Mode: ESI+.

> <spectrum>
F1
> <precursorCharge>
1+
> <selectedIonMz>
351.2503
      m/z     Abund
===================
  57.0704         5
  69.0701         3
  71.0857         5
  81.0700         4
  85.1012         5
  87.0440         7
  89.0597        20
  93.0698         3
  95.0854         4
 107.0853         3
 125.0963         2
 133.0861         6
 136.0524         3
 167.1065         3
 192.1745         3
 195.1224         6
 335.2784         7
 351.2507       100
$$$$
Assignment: Likely formula C21H34O4 ([M+H]+, ion C21H35O4+). This scan alone may not settle the call. Eluted at 4.4 min.
Peak assignments: m/z 351.2507 precursor; m/z 167.1065 C10H15O2+; m/z 136.0524 C8H8O2+•; m/z 125.0963 C8H13O+; m/z 107.0853 C8H11+; m/z 95.0854 C7H11+; m/z 93.0698 C7H9+; m/z 87.0440 C4H7O2+; m/z 85.1012 C6H13+; m/z 81.0700 C6H9+; m/z 71.0857 C5H11+; m/z 69.0701 C5H9+; m/z 57.0704 C4H9+

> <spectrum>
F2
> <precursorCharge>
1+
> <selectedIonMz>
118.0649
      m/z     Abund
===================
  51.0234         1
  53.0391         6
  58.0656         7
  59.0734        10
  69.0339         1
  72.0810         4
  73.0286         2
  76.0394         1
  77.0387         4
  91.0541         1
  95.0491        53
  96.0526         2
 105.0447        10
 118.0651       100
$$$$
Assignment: Tentative composition C8H8N+. Eluted at 4.4 min.

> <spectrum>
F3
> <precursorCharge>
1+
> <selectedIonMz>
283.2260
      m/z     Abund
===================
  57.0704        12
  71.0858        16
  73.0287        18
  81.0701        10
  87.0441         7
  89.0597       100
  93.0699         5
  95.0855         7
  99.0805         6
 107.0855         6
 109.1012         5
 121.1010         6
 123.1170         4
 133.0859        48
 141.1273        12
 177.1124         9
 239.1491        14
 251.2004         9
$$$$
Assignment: Likely formula C17H30O3 ([M+H]+, ion C17H31O3+). This scan alone may not settle the call. Eluted at 4.3 min.
Peak assignments: m/z 251.2004 C16H27O2+; m/z 141.1273 C9H17O+; m/z 123.1170 C9H15+; m/z 121.1010 C9H13+; m/z 109.1012 C8H13+; m/z 107.0855 C8H11+; m/z 99.0805 C6H11O+; m/z 95.0855 C7H11+; m/z 93.0699 C7H9+; m/z 87.0441 C4H7O2+; m/z 81.0701 C6H9+; m/z 73.0287 C3H5O2+; m/z 71.0858 C5H11+; m/z 57.0704 C4H9+

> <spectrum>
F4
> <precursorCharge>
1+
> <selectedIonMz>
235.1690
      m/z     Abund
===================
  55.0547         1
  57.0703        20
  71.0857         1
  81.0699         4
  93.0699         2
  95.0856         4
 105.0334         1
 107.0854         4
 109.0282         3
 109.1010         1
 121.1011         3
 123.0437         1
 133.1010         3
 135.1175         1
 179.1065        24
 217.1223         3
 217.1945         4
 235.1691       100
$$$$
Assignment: Likely formula C15H22O2 ([M+H]+, ion C15H23O2+). This scan alone may not settle the call. Eluted at 4.4 min.
Peak assignments: m/z 235.1691 precursor; m/z 179.1065 C11H15O2+; m/z 135.1175 C10H15+; m/z 133.1010 C10H13+; m/z 123.0437 C7H7O2+; m/z 121.1011 C9H13+; m/z 109.1010 C8H13+; m/z 109.0282 C6H5O2+; m/z 107.0854 C8H11+; m/z 105.0334 C7H5O+; m/z 95.0856 C7H11+; m/z 93.0699 C7H9+; m/z 81.0699 C6H9+; m/z 71.0857 C5H11+; m/z 57.0703 C4H9+; m/z 55.0547 C4H7+
Chance of each structure for C15H22O2 [M+H]+: 3,5-Ditert-butyl-4-hydroxybenzaldehyde, CC(C)(C)c1cc(C=O)cc(C(C)(C)C)c1O, p=0.41; 3,5-Di-tert-butylsalicylaldehyde, CC(C)(C)c1cc(C=O)c(O)c(C(C)(C)C)c1, p=0.03; CC(C)(C)Cc1cc(O)c2c(c1C(C)(C)C)O2, p=0.03; not listed, p=0.53

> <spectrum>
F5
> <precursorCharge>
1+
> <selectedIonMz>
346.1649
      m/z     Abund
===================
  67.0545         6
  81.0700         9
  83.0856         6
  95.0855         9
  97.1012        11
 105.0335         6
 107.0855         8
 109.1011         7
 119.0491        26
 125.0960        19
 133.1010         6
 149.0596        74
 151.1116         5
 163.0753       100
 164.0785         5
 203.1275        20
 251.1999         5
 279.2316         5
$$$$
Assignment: Tentatively 2-(2-benzoyloxyethoxy)ethyl 4-methylbenzoate, Cc1ccc(C(=O)OCCOCCOC(=O)c2ccccc2)cc1 or a related isomer (C19H20O5, [M+NH4]+). Eluted at 4.3 min.
Peak assignments: m/z 203.1275 C10H19O4+; m/z 163.0753 C10H11O2+; m/z 151.1116 C10H15O+; m/z 149.0596 C9H9O2+; m/z 133.1010 C10H13+; m/z 125.0960 C8H13O+; m/z 119.0491 C8H7O+; m/z 109.1011 C8H13+; m/z 107.0855 C8H11+; m/z 105.0335 C7H5O+; m/z 97.1012 C7H13+; m/z 95.0855 C7H11+; m/z 83.0856 C6H11+; m/z 81.0700 C6H9+; m/z 67.0545 C5H7+
Chance of each structure for C19H20O5 [M+NH4]+: 2-(2-benzoyloxyethoxy)ethyl 4-methylbenzoate, Cc1ccc(C(=O)OCCOCCOC(=O)c2ccccc2)cc1, p=0.38; not listed, p=0.62

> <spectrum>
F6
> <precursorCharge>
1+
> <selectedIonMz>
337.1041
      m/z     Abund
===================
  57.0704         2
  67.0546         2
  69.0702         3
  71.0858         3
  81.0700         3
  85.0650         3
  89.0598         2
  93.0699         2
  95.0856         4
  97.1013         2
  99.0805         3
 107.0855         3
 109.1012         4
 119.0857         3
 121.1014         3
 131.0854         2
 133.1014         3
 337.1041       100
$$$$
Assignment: Likely formula C18H18O5 ([M+Na]+, ion C18H18NaO5+). Eluted at 4.4 min.
Peak assignments: m/z 337.1041 precursor; m/z 133.1014 C10H13+; m/z 131.0854 C10H11+; m/z 121.1014 C9H13+; m/z 119.0857 C9H11+; m/z 109.1012 C8H13+; m/z 107.0855 C8H11+; m/z 99.0805 C6H11O+; m/z 97.1013 C7H13+; m/z 95.0856 C7H11+; m/z 93.0699 C7H9+; m/z 85.0650 C5H9O+; m/z 81.0700 C6H9+; m/z 71.0858 C5H11+; m/z 69.0702 C5H9+; m/z 67.0546 C5H7+; m/z 57.0704 C4H9+

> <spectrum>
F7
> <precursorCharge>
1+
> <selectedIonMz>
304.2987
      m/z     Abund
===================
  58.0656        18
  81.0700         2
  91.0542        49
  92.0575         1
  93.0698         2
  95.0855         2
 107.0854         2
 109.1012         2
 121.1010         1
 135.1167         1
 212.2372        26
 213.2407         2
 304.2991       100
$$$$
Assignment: Tentatively Benzododecinium, CCCCCCCCCCCC[N+](C)(C)Cc1ccccc1 or a related isomer (C21H38N, [M]+). Likely class: Benzene and substituted derivatives. Eluted at 4.3 min.
Peak assignments: m/z 304.2991 precursor; m/z 212.2372 C14H30N+; m/z 91.0542 C7H7+; m/z 58.0656 C3H8N+
Chance of each structure for C21H38N [M]+: Benzododecinium, CCCCCCCCCCCC[N+](C)(C)Cc1ccccc1, p=0.69; not listed, p=0.31

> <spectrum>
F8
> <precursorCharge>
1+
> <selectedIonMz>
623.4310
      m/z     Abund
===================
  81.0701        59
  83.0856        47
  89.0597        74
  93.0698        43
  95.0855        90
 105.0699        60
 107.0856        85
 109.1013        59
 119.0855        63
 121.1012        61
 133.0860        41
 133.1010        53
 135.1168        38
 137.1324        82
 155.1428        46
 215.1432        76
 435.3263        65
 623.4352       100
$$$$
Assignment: Small ions: 137.1324 C10H17+, 135.1168 C10H15+, 133.1010 C10H13+, 133.0860 C6H13O3+, 121.1012 C9H13+, 119.0855 C9H11+, 109.1013 C8H13+, 107.0856 C8H11+, 105.0699 C8H9+, 95.0855 C7H11+, 93.0698 C7H9+, 89.0597 C4H9O2+, 83.0856 C6H11+, 81.0701 C6H9+. Eluted at 4.4 min.

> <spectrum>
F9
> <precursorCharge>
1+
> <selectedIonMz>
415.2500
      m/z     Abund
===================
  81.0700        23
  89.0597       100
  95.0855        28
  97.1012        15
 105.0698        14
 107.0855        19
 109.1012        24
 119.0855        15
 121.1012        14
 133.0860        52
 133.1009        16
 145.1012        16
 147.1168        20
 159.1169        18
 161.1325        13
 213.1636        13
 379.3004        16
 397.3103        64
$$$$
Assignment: Small ions: 161.1325 C12H17+, 159.1169 C12H15+, 147.1168 C11H15+, 145.1012 C11H13+, 133.1009 C10H13+, 121.1012 C9H13+, 119.0855 C9H11+, 109.1012 C8H13+, 107.0855 C8H11+, 105.0698 C8H9+, 97.1012 C7H13+, 95.0855 C7H11+, 89.0597 C4H9O2+, 81.0700 C6H9+. Eluted at 4.4 min.

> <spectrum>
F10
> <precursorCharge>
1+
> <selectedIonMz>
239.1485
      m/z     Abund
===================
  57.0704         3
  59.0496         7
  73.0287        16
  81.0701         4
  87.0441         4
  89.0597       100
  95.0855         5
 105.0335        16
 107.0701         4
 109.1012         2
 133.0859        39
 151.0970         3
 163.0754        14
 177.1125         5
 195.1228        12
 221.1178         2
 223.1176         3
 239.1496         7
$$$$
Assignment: Tentatively pentaethylene glycol, OCCOCCOCCOCCOCCO (C10H22O6, [M+H]+). Likely class: Organooxygen compounds. Eluted at 4.3 min.
Peak assignments: m/z 239.1496 precursor; m/z 195.1228 C8H19O5+; m/z 177.1125 C8H17O4+; m/z 133.0859 C6H13O3+; m/z 105.0335 C7H5O+; m/z 95.0855 C7H11+; m/z 89.0597 C4H9O2+; m/z 73.0287 C3H5O2+; m/z 59.0496 C3H7O+
Chance of each structure for C10H22O6 [M+H]+: pentaethylene glycol, OCCOCCOCCOCCOCCO, p=0.65; not listed, p=0.35

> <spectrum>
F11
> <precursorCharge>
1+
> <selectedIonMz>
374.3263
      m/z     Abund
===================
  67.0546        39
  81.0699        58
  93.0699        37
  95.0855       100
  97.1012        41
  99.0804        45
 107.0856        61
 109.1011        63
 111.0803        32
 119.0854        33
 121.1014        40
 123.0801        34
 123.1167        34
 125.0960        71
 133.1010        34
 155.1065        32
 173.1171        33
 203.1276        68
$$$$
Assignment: Tentative composition C21H44NO4+. Eluted at 4.3 min.
Peak assignments: m/z 203.1276 C10H19O4+; m/z 173.1171 C9H17O3+; m/z 155.1065 C9H15O2+; m/z 133.1010 C10H13+; m/z 125.0960 C8H13O+; m/z 123.1167 C9H15+; m/z 123.0801 C8H11O+; m/z 121.1014 C9H13+; m/z 119.0854 C9H11+; m/z 111.0803 C7H11O+; m/z 109.1011 C8H13+; m/z 107.0856 C8H11+; m/z 99.0804 C6H11O+; m/z 97.1012 C7H13+; m/z 95.0855 C7H11+; m/z 93.0699 C7H9+; m/z 81.0699 C6H9+; m/z 67.0546 C5H7+

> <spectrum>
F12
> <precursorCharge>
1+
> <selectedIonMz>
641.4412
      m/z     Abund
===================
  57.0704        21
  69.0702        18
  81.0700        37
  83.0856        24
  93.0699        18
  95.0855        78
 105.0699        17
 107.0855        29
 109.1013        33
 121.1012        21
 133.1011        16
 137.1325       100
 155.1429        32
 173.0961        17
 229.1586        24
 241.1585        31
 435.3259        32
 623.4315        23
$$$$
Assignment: The ion is C39H61O7+. This scan alone may not settle the call. Eluted at 4.4 min.
Peak assignments: m/z 623.4315 C39H59O6+; m/z 435.3259 C30H43O2+; m/z 241.1585 C17H21O+; m/z 229.1586 C16H21O+; m/z 173.0961 C12H13O+; m/z 155.1429 C10H19O+; m/z 137.1325 C10H17+; m/z 133.1011 C10H13+; m/z 121.1012 C9H13+; m/z 109.1013 C8H13+; m/z 107.0855 C8H11+; m/z 105.0699 C8H9+; m/z 95.0855 C7H11+; m/z 93.0699 C7H9+; m/z 83.0856 C6H11+; m/z 81.0700 C6H9+; m/z 69.0702 C5H9+; m/z 57.0704 C4H9+

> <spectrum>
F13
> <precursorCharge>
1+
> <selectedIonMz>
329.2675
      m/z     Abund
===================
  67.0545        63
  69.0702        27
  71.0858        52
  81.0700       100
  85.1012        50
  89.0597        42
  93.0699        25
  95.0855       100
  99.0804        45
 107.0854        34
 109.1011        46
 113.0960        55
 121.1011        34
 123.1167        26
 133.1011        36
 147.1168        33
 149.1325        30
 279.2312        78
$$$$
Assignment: A weak lead: FA 18:1;O2 methyl ester, C19H36O4, [M+H]+. Eluted at 4.5 min.
Peak assignments: m/z 279.2312 C18H31O2+; m/z 149.1325 C11H17+; m/z 147.1168 C11H15+; m/z 133.1011 C10H13+; m/z 123.1167 C9H15+; m/z 121.1011 C9H13+; m/z 113.0960 C7H13O+; m/z 109.1011 C8H13+; m/z 107.0854 C8H11+; m/z 99.0804 C6H11O+; m/z 95.0855 C7H11+; m/z 93.0699 C7H9+; m/z 85.1012 C6H13+; m/z 81.0700 C6H9+; m/z 71.0858 C5H11+; m/z 69.0702 C5H9+; m/z 67.0545 C5H7+

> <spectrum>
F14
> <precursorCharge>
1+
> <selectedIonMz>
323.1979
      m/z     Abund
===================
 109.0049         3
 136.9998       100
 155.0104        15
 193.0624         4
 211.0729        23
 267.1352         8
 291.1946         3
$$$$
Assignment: [M+H]+ of C15H31O5P, probably butyl 3-dibutoxyphosphorylpropanoate, CCCCOC(=O)CCP(=O)(OCCCC)OCCCC. Likely class: Organic phosphonic acids and derivatives. Eluted at 4.3 min.
Peak assignments: m/z 267.1352 C11H24O5P+; m/z 211.0729 C7H16O5P+; m/z 193.0624 C7H14O4P+; m/z 155.0104 C3H8O5P+; m/z 136.9998 C3H6O4P+
Chance of each structure for C15H31O5P [M+H]+: butyl 3-dibutoxyphosphorylpropanoate, CCCCOC(=O)CCP(=O)(OCCCC)OCCCC, p=0.73; not listed, p=0.27

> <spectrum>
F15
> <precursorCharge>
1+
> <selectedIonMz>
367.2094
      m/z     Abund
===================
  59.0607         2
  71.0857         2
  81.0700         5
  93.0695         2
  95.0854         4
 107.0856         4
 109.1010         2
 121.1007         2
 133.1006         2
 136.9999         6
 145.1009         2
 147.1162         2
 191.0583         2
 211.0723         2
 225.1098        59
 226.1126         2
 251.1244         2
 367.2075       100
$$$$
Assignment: Tentative composition C18H32NaO6+. Eluted at 4.3 min.
Peak assignments: m/z 367.2075 precursor; m/z 225.1098 C10H18NaO4+; m/z 145.1009 C11H13+; m/z 133.1006 C10H13+; m/z 107.0856 C8H11+; m/z 95.0854 C7H11+; m/z 81.0700 C6H9+

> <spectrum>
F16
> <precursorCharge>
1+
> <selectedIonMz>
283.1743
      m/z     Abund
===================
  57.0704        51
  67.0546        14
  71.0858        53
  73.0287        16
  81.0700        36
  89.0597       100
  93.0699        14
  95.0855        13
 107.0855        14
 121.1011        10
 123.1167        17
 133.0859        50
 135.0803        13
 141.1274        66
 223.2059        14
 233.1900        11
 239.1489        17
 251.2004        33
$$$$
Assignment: Tentatively Hexaethylene glycol, OCCOCCOCCOCCOCCOCCO (C12H26O7, [M+H]+). Eluted at 4.3 min.
Peak assignments: m/z 239.1489 C10H23O6+; m/z 141.1274 C9H17O+; m/z 135.0803 C9H11O+; m/z 133.0859 C6H13O3+; m/z 123.1167 C9H15+; m/z 121.1011 C9H13+; m/z 107.0855 C8H11+; m/z 95.0855 C7H11+; m/z 93.0699 C7H9+; m/z 89.0597 C4H9O2+; m/z 81.0700 C6H9+; m/z 73.0287 C3H5O2+; m/z 71.0858 C5H11+; m/z 67.0546 C5H7+; m/z 57.0704 C4H9+
Chance of each structure for C12H26O7 [M+H]+: Hexaethylene glycol, OCCOCCOCCOCCOCCOCCO, p=0.58; not listed, p=0.42

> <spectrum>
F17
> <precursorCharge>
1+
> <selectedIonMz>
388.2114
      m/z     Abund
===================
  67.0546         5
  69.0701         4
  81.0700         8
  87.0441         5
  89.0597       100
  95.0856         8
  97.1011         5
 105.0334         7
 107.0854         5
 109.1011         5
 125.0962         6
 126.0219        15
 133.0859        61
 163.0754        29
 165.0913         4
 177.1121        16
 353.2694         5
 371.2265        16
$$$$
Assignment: Tentative composition C22H30NO5+. Eluted at 4.4 min.
Peak assignments: m/z 165.0913 C10H13O2+; m/z 163.0754 C10H11O2+; m/z 125.0962 C8H13O+; m/z 109.1011 C8H13+; m/z 107.0854 C8H11+; m/z 105.0334 C7H5O+; m/z 97.1011 C7H13+; m/z 95.0856 C7H11+; m/z 87.0441 C4H7O2+; m/z 81.0700 C6H9+; m/z 69.0701 C5H9+; m/z 67.0546 C5H7+

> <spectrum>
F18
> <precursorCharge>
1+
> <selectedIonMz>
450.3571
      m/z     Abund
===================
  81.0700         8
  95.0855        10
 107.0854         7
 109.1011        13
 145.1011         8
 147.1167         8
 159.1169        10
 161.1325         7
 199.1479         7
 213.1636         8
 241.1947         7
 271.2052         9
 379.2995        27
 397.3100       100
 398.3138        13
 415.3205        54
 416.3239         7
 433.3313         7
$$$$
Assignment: Likely formula C27H44O4 ([M+NH4]+, ion C27H48NO4+). Likely class: Steroids and steroid derivatives. Eluted at 4.4 min.
Peak assignments: m/z 433.3313 C27H45O4+; m/z 415.3205 C27H43O3+; m/z 397.3100 C27H41O2+; m/z 379.2995 C27H39O+; m/z 241.1947 C18H25+; m/z 213.1636 C16H21+; m/z 199.1479 C15H19+; m/z 161.1325 C12H17+; m/z 159.1169 C12H15+; m/z 147.1167 C11H15+; m/z 145.1011 C11H13+; m/z 109.1011 C8H13+; m/z 107.0854 C8H11+; m/z 95.0855 C7H11+; m/z 81.0700 C6H9+
Chance of each structure for C27H44O4 [M+NH4]+: 3beta,7alpha-Dihydroxy-5-cholestenoate, CC(CCCC(C)C1CCC2C3C(O)C=C4CC(O)CCC4(C)C3CCC12C)C(=O)O, p=0.17; CC(CCCC(C)C1CCC2C3=CCC4CC(O)CCC4(C)C3CC(O)C21C)C(=O)O (in silico), p=0.03; not listed, p=0.80

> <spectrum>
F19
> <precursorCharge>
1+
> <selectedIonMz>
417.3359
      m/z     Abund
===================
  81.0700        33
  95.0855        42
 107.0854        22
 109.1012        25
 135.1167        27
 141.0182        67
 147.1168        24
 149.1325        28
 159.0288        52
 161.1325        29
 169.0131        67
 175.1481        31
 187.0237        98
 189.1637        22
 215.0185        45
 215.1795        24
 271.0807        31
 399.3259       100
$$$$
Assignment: Tentative composition C27H45O3+. Likely class: Steroids and steroid derivatives. Eluted at 4.6 min.
Peak assignments: m/z 399.3259 C27H43O2+; m/z 215.1795 C16H23+; m/z 189.1637 C14H21+; m/z 175.1481 C13H19+; m/z 161.1325 C12H17+; m/z 149.1325 C11H17+; m/z 147.1168 C11H15+; m/z 135.1167 C10H15+; m/z 109.1012 C8H13+; m/z 107.0854 C8H11+; m/z 95.0855 C7H11+; m/z 81.0700 C6H9+

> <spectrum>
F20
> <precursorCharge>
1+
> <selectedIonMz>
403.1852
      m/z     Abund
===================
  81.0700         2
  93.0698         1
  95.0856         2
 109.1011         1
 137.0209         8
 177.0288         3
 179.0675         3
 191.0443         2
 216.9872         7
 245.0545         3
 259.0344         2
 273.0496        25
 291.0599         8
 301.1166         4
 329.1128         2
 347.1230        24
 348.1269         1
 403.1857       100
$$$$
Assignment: Losses from the precursor: C4H8 to 347.1230. Small ions: 109.1011 C8H13+, 95.0856 C7H11+, 93.0698 C7H9+, 81.0700 C6H9+. Eluted at 4.4 min.

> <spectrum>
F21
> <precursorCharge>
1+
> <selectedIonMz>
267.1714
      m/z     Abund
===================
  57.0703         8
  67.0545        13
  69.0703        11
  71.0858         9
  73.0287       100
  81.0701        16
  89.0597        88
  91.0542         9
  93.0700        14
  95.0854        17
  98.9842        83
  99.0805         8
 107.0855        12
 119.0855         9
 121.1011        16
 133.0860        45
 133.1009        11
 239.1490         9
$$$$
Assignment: The ion is C12H28O4P+. This scan alone may not settle the call. Eluted at 4.3 min.

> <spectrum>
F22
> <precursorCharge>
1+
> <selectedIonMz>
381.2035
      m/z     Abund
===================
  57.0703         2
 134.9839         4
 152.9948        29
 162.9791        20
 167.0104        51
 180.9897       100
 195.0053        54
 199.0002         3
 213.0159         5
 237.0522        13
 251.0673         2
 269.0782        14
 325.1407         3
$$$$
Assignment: Tentative composition C17H34O7P+. Eluted at 4.4 min.
Peak assignments: m/z 269.0782 C9H18O7P+; m/z 237.0522 C8H14O6P+; m/z 213.0159 C5H10O7P+; m/z 195.0053 C5H8O6P+; m/z 180.9897 C4H6O6P+; m/z 167.0104 C4H8O5P+; m/z 162.9791 C4H4O5P+; m/z 152.9948 C3H6O5P+; m/z 134.9839 C3H4O4P+

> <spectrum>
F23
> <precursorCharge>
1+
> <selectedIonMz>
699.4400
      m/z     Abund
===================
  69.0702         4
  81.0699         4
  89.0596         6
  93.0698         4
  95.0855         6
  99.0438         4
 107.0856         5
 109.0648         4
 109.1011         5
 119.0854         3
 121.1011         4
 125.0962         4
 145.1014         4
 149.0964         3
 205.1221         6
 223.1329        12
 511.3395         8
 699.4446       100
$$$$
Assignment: Small ions: 149.0964 C10H13O+, 145.1014 C11H13+, 121.1011 C9H13+, 119.0854 C9H11+, 109.1011 C8H13+, 107.0856 C8H11+, 95.0855 C7H11+, 93.0698 C7H9+, 89.0596 C4H9O2+, 81.0699 C6H9+, 69.0702 C5H9+. Eluted at 4.4 min.

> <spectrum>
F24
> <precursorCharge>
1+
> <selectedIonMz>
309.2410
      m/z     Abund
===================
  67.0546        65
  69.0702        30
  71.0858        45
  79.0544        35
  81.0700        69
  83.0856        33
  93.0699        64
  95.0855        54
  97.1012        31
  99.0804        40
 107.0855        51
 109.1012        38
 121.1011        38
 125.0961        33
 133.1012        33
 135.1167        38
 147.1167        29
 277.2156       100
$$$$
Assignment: A weak lead: FA 18:3;O methyl ester, C19H32O3, [M+H]+. Eluted at 4.5 min.
Peak assignments: m/z 277.2156 C18H29O2+; m/z 147.1167 C11H15+; m/z 135.1167 C10H15+; m/z 133.1012 C10H13+; m/z 125.0961 C8H13O+; m/z 121.1011 C9H13+; m/z 109.1012 C8H13+; m/z 107.0855 C8H11+; m/z 99.0804 C6H11O+; m/z 97.1012 C7H13+; m/z 95.0855 C7H11+; m/z 93.0699 C7H9+; m/z 83.0856 C6H11+; m/z 81.0700 C6H9+; m/z 79.0544 C6H7+; m/z 71.0858 C5H11+; m/z 69.0702 C5H9+; m/z 67.0546 C5H7+

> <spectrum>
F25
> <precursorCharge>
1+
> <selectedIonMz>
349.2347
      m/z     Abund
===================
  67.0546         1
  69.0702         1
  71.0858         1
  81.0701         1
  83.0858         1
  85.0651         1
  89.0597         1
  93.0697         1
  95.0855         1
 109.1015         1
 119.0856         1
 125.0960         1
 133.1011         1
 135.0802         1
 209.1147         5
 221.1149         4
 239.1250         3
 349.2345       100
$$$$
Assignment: Tentative composition C19H34NaO4+. Eluted at 4.4 min.
Peak assignments: m/z 349.2345 precursor; m/z 239.1250 C11H20NaO4+; m/z 221.1149 C11H18NaO3+; m/z 209.1147 C10H18NaO3+; m/z 135.0802 C9H11O+; m/z 133.1011 C10H13+; m/z 125.0960 C8H13O+; m/z 119.0856 C9H11+; m/z 109.1015 C8H13+; m/z 95.0855 C7H11+; m/z 93.0697 C7H9+; m/z 85.0651 C5H9O+; m/z 83.0858 C6H11+; m/z 81.0701 C6H9+; m/z 71.0858 C5H11+; m/z 69.0702 C5H9+; m/z 67.0546 C5H7+

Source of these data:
Source given for the study: environmental samples
Mass spectrometer: Q Exactive
Preparation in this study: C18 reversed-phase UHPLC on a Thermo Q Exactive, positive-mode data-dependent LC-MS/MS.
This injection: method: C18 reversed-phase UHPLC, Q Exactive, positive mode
Project: EMP 500 Metabolomics
Repository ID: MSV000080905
